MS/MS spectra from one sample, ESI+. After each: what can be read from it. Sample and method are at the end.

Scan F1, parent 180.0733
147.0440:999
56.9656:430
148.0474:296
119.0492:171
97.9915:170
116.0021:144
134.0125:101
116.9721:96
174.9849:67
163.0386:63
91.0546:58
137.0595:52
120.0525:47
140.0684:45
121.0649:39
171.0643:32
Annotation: Tentatively Methyl 4-hydroxycinnamate, COC(=O)C=Cc1ccc(O)cc1 (C10H10O3, [M+H]+). What was isolated is the M+1 isotope of that ion. Estimated probability 0.58. Eluted at 3.9 min.

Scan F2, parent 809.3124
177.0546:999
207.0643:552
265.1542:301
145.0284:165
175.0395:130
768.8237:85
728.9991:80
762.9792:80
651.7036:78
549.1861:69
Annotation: Tentative composition C41H49N2O15+. Estimated probability 0.85. Eluted at 4.0 min.
Fragment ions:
  145.0284 = C9H5O2+
  175.0395 = C10H7O3+
  177.0546 = C10H9O3+
  265.1542 = C14H21N2O3+
  549.1861 = C29H29N2O9+

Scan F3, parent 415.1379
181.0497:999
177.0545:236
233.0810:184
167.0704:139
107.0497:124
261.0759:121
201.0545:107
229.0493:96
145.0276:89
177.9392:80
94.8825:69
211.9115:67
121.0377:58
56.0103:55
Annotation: Ion C22H23O8+, likely [M+H]+ of C22H22O8; structure open. Estimated probability 0.72. Eluted at 4.2 min.
Fragment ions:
  107.0497 = C7H7O+
  145.0276 = C9H5O2+
  167.0704 = C9H11O3+
  177.0545 = C10H9O3+
  181.0497 = C9H9O4+
  201.0545 = C12H9O3+
  229.0493 = C13H9O4+ loss of C9H14O4
  233.0810 = C13H13O4+ loss of C9H10O4
  261.0759 = C14H13O5+ loss of C8H10O3

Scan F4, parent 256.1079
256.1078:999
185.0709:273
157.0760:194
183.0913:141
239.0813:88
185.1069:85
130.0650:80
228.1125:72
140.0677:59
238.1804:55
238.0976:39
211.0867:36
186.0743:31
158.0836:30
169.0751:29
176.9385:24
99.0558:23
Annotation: Tentatively 3-(1H-indol-3-ylmethylidene)-6-methylpiperazine-2,5-dione, CC1NC(=O)C(=Cc2c[nH]c3ccccc23)NC1=O (C14H13N3O2, [M+H]+). Estimated probability 0.64. Eluted at 4.3 min.
Chance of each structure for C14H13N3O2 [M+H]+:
  3-(1H-indol-3-ylmethylidene)-6-methylpiperazine-2,5-dione, CC1NC(=O)C(=Cc2c[nH]c3ccccc23)NC1=O, p=0.64
  CC12Cc3c([nH]c4ccccc34)CN1C(=O)NC2=O, p=0.04
  not listed, p=0.32
Fragment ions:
  99.0558 = C4H7N2O+ loss of C10H7NO
  130.0650 = C9H8N+ loss of C5H6N2O2
  157.0760 = C10H9N2+ loss of C4H5NO2
  158.0836 = C10H10N2+•
  183.0913 = C12H11N2+ loss of C2H3NO2
  185.0709 = C11H9N2O+ loss of C3H5NO
  185.1069 = C12H13N2+ loss of C2HNO2
  211.0867 = C13H11N2O+ loss of CH3NO
  228.1125 = C13H14N3O+ loss of CO
  238.0976 = C14H12N3O+ loss of H2O
  239.0813 = C14H11N2O2+ loss of NH3
  256.1078 = C14H14N3O2+ precursor

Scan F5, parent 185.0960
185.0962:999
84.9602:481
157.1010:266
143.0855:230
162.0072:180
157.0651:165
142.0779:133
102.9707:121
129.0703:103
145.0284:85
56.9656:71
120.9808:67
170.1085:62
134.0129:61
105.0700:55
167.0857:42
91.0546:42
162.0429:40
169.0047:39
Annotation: The ion is C13H13O+. This scan alone may not settle the call. Eluted at 4.6 min.

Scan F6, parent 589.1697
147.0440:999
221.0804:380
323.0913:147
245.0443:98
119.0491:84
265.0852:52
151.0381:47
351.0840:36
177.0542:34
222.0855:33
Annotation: Tentative composition C32H29O11+. Estimated probability 0.82. Eluted at 4.7 min.
Fragment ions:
  119.0491 = C8H7O+
  147.0440 = C9H7O2+
  151.0381 = C8H7O3+
  221.0804 = C12H13O4+
  245.0443 = C13H9O5+
  265.0852 = C17H13O3+
  323.0913 = C19H15O5+

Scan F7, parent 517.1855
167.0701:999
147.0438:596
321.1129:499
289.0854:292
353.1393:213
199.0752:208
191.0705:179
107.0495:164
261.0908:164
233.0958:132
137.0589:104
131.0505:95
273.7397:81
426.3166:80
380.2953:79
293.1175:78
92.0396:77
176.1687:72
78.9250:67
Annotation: Ion C30H29O8+, likely [M+H]+ of C30H28O8; structure open. Estimated probability 0.76. Eluted at 4.8 min.
Fragment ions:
  107.0495 = C7H7O+
  137.0589 = C8H9O2+
  147.0438 = C9H7O2+
  167.0701 = C9H11O3+
  191.0705 = C11H11O3+
  199.0752 = C13H11O2+
  233.0958 = C17H13O+
  261.0908 = C18H13O2+
  289.0854 = C19H13O3+
  293.1175 = C19H17O3+
  321.1129 = C20H17O4+ loss of C10H12O4
  353.1393 = C21H21O5+ loss of C9H8O3

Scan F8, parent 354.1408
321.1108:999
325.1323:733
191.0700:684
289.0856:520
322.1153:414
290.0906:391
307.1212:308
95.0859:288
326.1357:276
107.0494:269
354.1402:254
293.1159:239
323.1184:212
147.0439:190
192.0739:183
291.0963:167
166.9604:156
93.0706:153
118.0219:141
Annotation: By mass alone: 107.0494 C7H7O+, 95.0859 C7H11+. No formula scored well. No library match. Eluted at 4.8 min.

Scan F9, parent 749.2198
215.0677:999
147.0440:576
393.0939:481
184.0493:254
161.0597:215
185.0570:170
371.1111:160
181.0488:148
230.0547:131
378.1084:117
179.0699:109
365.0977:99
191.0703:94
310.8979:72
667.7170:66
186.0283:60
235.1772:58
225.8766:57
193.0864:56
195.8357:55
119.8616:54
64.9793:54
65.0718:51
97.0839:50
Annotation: Ion C40H38NaO13+, likely [M+Na]+ of C40H38O13; structure open. Estimated probability 0.79. Eluted at 5.7 min.
Fragment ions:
  147.0440 = C9H7O2+
  161.0597 = C10H9O2+
  179.0699 = C10H11O3+
  181.0488 = C9H9O4+
  184.0493 = C10H9NaO2+•
  185.0570 = C10H10NaO2+
  191.0703 = C11H11O3+
  193.0864 = C11H13O3+
  215.0677 = C11H12NaO3+
  230.0547 = C11H11NaO4+•
  371.1111 = C18H20NaO7+
  378.1084 = C20H19NaO6+•
  393.0939 = C20H18NaO7+

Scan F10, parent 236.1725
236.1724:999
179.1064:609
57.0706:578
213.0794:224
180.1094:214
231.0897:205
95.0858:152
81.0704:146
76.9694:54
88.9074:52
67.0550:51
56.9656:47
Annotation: Ion C15H23O2+, likely [M+H]+ of C15H22O2; structure open. What was isolated is the M+1 isotope of that ion. Estimated probability 0.90. Eluted at 6.3 min.

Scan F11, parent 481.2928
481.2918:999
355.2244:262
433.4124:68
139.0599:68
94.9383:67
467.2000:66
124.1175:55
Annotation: Tentative formulas, best first: C23H46O8P+ (43% of fragment height). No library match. Eluted at 7.7 min.

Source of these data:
Instrument: Q Exactive
Run type: blank
Method: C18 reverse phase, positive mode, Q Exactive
Dataset: ONR Primary - Stool and Plasma
Tags: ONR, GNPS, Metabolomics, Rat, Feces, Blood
